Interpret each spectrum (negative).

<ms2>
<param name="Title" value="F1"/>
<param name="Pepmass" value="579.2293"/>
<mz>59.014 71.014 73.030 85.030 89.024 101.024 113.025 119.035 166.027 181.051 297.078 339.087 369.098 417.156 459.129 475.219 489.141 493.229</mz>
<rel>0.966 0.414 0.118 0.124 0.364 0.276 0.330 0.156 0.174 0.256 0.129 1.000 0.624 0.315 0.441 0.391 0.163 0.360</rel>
<assignment>"C2H3O2-" "C3H3O2-" "C3H5O2-" "C4H5O2-" "C3H5O3-" "C4H5O3-" "C5H5O3-" "C4H7O4-" "C8H6O4-•" "C9H9O4-" "C17H13O5-" "" "" "C22H25O8-" "" "C22H35O11-" "" "C22H37O12- (C3H2O3 lost)"</assignment>
</ms2>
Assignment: Best ion formula, uncertain: C25H39O15-. Energy setting: 27.5.

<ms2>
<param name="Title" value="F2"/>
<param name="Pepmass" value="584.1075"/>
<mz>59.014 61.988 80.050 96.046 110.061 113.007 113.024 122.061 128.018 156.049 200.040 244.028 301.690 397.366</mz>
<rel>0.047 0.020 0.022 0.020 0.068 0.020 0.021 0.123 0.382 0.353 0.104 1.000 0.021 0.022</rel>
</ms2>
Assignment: Low-mass fragments fit 122.061 C7H8NO-, 110.061 C6H8NO-. No confident formula. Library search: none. Energy setting: 27.5.

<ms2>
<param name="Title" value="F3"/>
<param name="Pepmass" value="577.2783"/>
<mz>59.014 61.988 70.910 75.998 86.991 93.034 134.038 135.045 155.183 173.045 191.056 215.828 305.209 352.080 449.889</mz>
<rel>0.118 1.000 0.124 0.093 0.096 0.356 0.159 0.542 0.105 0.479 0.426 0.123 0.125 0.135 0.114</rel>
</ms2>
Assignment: Low-mass fragments fit 93.034 C6H5O-, 59.014 C2H3O2-. Often a marker: 93.034 (phenolate); isomers are possible. No confident formula. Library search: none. Energy setting: 27.5.

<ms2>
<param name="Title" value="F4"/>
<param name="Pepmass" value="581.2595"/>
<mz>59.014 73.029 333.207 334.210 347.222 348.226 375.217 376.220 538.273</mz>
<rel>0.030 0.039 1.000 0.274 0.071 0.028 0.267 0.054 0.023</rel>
<assignment>"" "" "C20H29O4-" "" "" "" "C22H31O5-" "" ""</assignment>
</ms2>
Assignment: Best ion formula, uncertain: C29H41O12-. Energy setting: 27.5.

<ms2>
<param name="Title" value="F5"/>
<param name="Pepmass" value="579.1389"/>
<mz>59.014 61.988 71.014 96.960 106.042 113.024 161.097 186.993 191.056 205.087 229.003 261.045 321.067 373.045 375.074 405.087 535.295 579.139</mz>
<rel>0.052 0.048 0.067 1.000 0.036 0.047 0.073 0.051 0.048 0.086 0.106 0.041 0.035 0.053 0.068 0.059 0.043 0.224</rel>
<assignment>"C2H3O2-" "" "C3H3O2-" "HO4S-" "" "C5H5O3-" "C11H13O-" "C3H7O7S-" "C7H11O6-" "C12H13O3-" "C5H9O8S-" "" "" "C11H17O12S-" "C15H19O9S-" "C16H21O10S-" "" "C23H31O15S- (precursor)"</assignment>
</ms2>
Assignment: Ion C23H31O15S-, likely [M-H]- of C23H32O15S; structure open. Energy setting: 27.5.

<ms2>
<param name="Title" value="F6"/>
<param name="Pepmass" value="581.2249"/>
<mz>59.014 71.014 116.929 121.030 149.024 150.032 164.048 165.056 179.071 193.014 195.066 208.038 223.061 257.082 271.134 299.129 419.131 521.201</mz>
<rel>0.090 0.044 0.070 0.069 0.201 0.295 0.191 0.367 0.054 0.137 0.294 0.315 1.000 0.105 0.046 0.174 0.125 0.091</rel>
<assignment>"C2H3O2-" "C3H3O2-" "" "C7H5O2-" "C8H5O3-" "C8H6O3-•" "C9H8O3-•" "C9H9O3-" "C10H11O3-" "C9H5O5-" "C10H11O4-" "C10H8O5-•" "C11H11O5-" "C15H13O4-" "C17H19O3-" "C18H19O4-" "" "C26H33O11- (C2H4O2 lost)"</assignment>
</ms2>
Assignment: Best ion formula, uncertain: C28H37O13-. Energy setting: 27.5.

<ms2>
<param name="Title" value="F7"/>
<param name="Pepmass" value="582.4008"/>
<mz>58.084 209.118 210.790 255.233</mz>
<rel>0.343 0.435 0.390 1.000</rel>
<assignment>"" "C12H17O3-" "" "C16H31O2-"</assignment>
</ms2>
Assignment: Best ion formula, uncertain: C32H56NO8-. Energy setting: 27.5.

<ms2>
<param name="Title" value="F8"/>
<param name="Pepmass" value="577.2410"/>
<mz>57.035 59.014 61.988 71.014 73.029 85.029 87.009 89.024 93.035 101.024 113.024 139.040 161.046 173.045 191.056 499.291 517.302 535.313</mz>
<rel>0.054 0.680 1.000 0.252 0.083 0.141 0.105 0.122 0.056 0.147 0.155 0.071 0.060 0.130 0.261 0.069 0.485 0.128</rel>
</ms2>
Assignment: Low-mass fragments fit 161.046 C6H9O5-, 139.040 C7H7O3-, 113.024 C5H5O3-, 101.024 C4H5O3-, 93.035 C6H5O-, 89.024 C3H5O3-, 87.009 C3H3O3-, 85.029 C4H5O2-, 73.029 C3H5O2-, 71.014 C3H3O2-, 59.014 C2H3O2-, 57.035 C3H5O-. Often a marker: 113.024 (hexuronic acid or hexose fragment); isomers are possible. No confident formula. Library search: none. Energy setting: 27.5.

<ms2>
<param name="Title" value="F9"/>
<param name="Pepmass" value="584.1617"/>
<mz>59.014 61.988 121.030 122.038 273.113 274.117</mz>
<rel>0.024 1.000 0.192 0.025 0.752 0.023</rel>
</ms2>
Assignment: No confident formula. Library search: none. Energy setting: 27.5.

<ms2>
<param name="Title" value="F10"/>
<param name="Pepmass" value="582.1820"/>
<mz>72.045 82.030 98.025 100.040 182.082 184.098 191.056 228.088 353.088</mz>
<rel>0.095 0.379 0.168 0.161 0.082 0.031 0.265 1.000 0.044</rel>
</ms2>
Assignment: Formula candidates: C26H32NO14- 0.80. Top candidate: [M-H]- of C26H33NO14. Under C26H32NO14-: fragments: 353.088 C16H17O9-, 228.088 C10H14NO5-, 191.056 C7H11O6-, 182.082 C9H12NO3-, 100.040 C4H6NO2-, 98.025 C4H4NO2-, 82.030 C4H4NO-, 72.045 C3H6NO-. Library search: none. Energy setting: 27.5.

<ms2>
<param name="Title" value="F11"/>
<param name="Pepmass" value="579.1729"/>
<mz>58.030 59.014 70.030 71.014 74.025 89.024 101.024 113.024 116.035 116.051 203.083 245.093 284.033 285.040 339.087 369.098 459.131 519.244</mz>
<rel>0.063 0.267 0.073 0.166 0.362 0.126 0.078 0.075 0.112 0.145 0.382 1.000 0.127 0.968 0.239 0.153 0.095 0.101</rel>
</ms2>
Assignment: Low-mass fragments fit 116.051 C8H6N-, 116.035 C4H6NO3-, 113.024 C5H5O3-, 101.024 C4H5O3-, 89.024 C3H5O3-, 74.025 C2H4NO2-, 71.014 C3H3O2-, 70.030 C3H4NO-, 59.014 C2H3O2-, 58.030 C2H4NO-. Often a marker: 74.025 (glycinate); isomers are possible. Formula candidates: C28H27N4O10- 0.18. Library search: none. Energy setting: 27.5.

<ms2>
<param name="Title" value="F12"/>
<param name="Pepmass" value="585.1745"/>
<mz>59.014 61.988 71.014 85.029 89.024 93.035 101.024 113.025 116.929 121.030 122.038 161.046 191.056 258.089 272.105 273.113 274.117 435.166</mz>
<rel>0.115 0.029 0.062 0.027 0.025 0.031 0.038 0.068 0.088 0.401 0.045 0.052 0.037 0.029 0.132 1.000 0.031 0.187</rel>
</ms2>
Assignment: Low-mass fragments fit 161.046 C6H9O5-, 113.025 C5H5O3-, 71.014 C3H3O2-, 59.014 C2H3O2-. Formula candidates: C33H29O10- 0.19. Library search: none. Energy setting: 27.5.

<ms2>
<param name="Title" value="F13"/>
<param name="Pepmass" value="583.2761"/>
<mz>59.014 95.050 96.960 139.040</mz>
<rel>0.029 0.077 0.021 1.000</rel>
<assignment>"" "C6H7O-" "" "C7H7O3-"</assignment>
</ms2>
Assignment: Best ion formula, uncertain: C29H43O12-. Energy setting: 27.5.

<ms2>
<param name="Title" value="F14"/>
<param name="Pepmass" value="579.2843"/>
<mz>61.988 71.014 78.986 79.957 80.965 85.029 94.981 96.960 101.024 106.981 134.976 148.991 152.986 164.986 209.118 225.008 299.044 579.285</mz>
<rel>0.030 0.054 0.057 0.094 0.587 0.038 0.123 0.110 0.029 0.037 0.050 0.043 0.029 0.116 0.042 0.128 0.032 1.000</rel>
<assignment>"" "C3H3O2-" "CH3O2S-" "" "HO3S-" "C4H5O2-" "CH3O3S-" "HO4S-" "C4H5O3-" "C2H3O3S-" "C3H3O4S-" "C4H5O4S-" "C3H5O5S-" "C4H5O5S-" "C12H17O3-" "C6H9O7S-" "C9H15O9S-" "C27H47O11S- (precursor)"</assignment>
</ms2>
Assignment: Probably SQMG 18:2, C27H48O11S, as [M-H]-. Energy setting: 27.5.

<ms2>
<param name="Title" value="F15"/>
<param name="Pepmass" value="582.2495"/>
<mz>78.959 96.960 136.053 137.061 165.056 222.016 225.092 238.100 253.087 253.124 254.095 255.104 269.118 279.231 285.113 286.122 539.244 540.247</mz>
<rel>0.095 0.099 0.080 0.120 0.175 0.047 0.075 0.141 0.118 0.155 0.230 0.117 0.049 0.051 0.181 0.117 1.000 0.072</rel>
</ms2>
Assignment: Losses from the precursor: HNCO to 539.244. Formula candidates: C27H40N3O9S- 0.33. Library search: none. Energy setting: 27.5.

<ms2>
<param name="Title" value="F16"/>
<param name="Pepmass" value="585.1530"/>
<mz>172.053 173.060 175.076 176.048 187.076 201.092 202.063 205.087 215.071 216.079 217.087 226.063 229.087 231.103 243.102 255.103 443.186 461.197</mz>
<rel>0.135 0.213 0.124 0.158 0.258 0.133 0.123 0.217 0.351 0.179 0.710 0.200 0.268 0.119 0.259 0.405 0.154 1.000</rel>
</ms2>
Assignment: Formula candidates: C29H30O11P- 0.48. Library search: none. Energy setting: 27.5.

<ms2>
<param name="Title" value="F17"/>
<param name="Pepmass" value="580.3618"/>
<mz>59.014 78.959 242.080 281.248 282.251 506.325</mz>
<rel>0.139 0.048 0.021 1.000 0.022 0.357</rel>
<assignment>"C2H3O2-" "O3P-" "" "C18H33O2-" "" "C25H49NO7P- (C3H6O2 lost)"</assignment>
</ms2>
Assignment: Tentatively the lipid LPC 18:1 (C26H52NO7P, [M+CH3COO]-). Energy setting: 27.5.

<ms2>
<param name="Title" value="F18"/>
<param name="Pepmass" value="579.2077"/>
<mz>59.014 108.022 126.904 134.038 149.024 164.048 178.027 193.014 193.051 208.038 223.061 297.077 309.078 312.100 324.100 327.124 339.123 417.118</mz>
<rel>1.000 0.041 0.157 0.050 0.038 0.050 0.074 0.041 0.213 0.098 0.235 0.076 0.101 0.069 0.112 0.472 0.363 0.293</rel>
<assignment>"C2H3O2-" "" "" "" "" "" "" "C9H5O5-" "C10H9O4-" "" "C11H11O5-" "C17H13O5-" "C18H13O5-" "" "C19H16O5-•" "C19H19O5-" "C20H19O5-" "C21H21O9-"</assignment>
</ms2>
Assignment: [M+CH3COO]- of C26H32O11; probably Dehydrodiconiferyl alcohol 4-O-beta-D-glucopyranoside, COc1cc(C2Oc3c(OC)cc(C=CCO)cc3C2CO)ccc1OC1OC(CO)C(O)C(O)C1O or a near isomer. Energy setting: 27.5.
Chance of each structure for C26H32O11 [M+CH3COO]-: Dehydrodiconiferyl alcohol 4-O-beta-D-glucopyranoside, COc1cc(C2Oc3c(OC)cc(C=CCO)cc3C2CO)ccc1OC1OC(CO)C(O)C(O)C1O 0.34; COc1cc(C2Oc3c(OC)cc(C=CCO)cc3C2COC2OC(CO)C(O)C(O)C2O)ccc1O 0.10; COc1cc(C2Oc3c(OC)cc(C=CCOC4OC(CO)C(O)C(O)C4O)cc3C2CO)ccc1O 0.10; COc1cc(C2Oc3c(OC)cc(C4(O)CC4)cc3C2CO)ccc1OC1OC(CO)C(O)C(O)C1O 0.04; none of these 0.42

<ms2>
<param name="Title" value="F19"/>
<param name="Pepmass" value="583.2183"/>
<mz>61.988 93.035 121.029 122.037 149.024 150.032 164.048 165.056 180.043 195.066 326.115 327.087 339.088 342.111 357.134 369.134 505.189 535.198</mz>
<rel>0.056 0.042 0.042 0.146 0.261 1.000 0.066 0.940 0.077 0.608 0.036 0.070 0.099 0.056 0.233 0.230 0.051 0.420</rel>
<assignment>"" "C6H5O-" "C7H5O2-" "C7H6O2-•" "C8H5O3-" "C8H6O3-•" "" "C9H9O3-" "" "C10H11O4-" "" "C18H15O6-" "C19H15O6-" "" "C20H21O6-" "C21H21O6-" "" "C30H31O9- (CH4O2 lost)"</assignment>
</ms2>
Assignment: [M-H]- of C31H36O11; a weak lead is buddlenol B, COc1cc(C(O)C(CO)Oc2c(OC)cc(C3Oc4c(OC)cc(C=CCO)cc4C3CO)cc2OC)ccc1O or something close to it. Energy setting: 27.5.
Chance of each structure for C31H36O11 [M-H]-: buddlenol B, COc1cc(C(O)C(CO)Oc2c(OC)cc(C3Oc4c(OC)cc(C=CCO)cc4C3CO)cc2OC)ccc1O 0.35; Ficusesquilignan A, COc1cc(C(O)C(CO)Oc2ccc(C3OCC4C(c5cc(OC)c(O)c(OC)c5)OCC34)cc2OC)ccc1O 0.03; none of these 0.62

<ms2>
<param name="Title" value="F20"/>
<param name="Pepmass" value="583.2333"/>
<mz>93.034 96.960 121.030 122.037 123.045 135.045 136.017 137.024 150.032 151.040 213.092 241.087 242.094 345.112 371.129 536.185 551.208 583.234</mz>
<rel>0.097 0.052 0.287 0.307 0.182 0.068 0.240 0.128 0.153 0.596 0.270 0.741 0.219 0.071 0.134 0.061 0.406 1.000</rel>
<assignment>"C6H5O-" "" "C7H5O2-" "C7H6O2-•" "C7H7O2-" "C8H7O2-" "C7H4O3-•" "C7H5O3-" "C8H6O3-•" "C8H7O3-" "C14H13O2-" "C15H13O3-" "C15H14O3-•" "C22H17O4-" "C24H19O4-" "" "C34H31O7- (CH4O lost)" "C35H35O8- (precursor)"</assignment>
</ms2>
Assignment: Best ion formula, uncertain: C35H35O8-. Energy setting: 27.5.

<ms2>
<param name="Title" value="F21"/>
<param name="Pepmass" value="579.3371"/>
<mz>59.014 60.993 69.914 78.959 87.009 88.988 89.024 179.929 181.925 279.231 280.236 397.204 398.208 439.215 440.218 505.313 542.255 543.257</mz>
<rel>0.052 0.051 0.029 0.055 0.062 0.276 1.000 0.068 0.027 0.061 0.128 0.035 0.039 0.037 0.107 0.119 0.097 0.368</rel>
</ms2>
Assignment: Low-mass fragments fit 89.024 C3H5O3-, 87.009 C3H3O3-, 59.014 C2H3O2-. Often a marker: 89.024 (lactate); isomers are possible. No confident formula. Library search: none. Energy setting: 27.5.

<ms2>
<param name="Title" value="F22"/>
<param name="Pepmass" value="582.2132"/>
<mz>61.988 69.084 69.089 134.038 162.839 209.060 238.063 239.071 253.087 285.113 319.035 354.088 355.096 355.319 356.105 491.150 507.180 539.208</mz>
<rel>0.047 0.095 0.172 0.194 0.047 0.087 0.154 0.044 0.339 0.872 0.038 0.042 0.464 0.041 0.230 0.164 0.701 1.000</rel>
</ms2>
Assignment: Losses from the precursor: HNCO to 539.208, C2H5NO2 to 507.180, C3H9NO2 to 491.150. No confident formula. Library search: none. Energy setting: 27.5.

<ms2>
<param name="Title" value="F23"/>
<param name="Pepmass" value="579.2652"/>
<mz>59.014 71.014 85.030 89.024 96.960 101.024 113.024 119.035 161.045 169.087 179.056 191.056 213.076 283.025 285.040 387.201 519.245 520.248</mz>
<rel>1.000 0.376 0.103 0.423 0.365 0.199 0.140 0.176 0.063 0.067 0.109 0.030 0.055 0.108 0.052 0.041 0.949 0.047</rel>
<assignment>"C2H3O2-" "C3H3O2-" "C4H5O2-" "C3H5O3-" "" "C4H5O3-" "C5H5O3-" "C4H7O4-" "C6H9O5-" "C9H13O3-" "C6H11O6-" "" "C10H13O5-" "" "C15H9O6-" "" "C24H39O12- (C2H4O2 lost)" ""</assignment>
</ms2>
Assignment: Ion C26H43O14-, likely [M+CH3COO]- of C24H40O12; structure open. Energy setting: 27.5.

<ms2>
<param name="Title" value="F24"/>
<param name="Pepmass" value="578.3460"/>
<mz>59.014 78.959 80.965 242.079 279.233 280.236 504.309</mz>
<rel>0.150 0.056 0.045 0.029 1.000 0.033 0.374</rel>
<assignment>"C2H3O2-" "O3P-" "" "" "C18H31O2-" "" "C25H47NO7P- (C3H6O2 lost)"</assignment>
</ms2>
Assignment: Tentatively the lipid LPC 18:2 (C26H50NO7P, [M+CH3COO]-). Energy setting: 27.5.

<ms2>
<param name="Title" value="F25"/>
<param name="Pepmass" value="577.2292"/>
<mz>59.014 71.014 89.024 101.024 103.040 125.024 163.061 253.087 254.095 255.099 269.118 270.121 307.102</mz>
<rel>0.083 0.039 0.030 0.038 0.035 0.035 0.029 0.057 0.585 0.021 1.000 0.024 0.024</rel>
<assignment>"C2H3O2-" "" "" "" "" "" "" "C16H13O3-" "C16H14O3-•" "" "C17H17O3-" "" ""</assignment>
</ms2>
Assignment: Best ion formula, uncertain: C29H37O12-. Energy setting: 27.5.

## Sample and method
Species named by the depositors: Stemona japonica
MS platform: Q Exactive
Data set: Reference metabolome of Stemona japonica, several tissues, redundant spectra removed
